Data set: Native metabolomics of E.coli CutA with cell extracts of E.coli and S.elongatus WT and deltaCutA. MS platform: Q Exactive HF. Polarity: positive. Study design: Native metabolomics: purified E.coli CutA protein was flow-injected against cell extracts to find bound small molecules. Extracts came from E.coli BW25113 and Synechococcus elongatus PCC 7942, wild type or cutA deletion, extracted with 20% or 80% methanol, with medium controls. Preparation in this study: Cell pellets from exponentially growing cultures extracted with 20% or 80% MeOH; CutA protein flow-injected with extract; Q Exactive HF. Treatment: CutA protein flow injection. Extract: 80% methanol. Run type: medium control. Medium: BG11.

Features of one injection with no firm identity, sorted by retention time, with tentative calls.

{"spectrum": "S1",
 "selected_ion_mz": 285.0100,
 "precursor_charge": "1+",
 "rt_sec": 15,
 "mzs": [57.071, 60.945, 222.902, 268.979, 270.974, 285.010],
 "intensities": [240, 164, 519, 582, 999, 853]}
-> Likely inorganic or metal-containing ion.

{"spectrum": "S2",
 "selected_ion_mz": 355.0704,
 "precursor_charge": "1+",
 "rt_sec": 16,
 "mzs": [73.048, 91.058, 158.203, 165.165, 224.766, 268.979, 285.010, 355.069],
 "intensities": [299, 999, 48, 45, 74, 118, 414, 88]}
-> Likely siloxane background ion.

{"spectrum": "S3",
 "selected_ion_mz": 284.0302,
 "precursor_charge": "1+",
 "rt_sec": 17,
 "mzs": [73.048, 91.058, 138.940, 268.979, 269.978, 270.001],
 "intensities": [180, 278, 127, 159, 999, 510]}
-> Likely inorganic or metal-containing ion. A better scan would help confirm this.
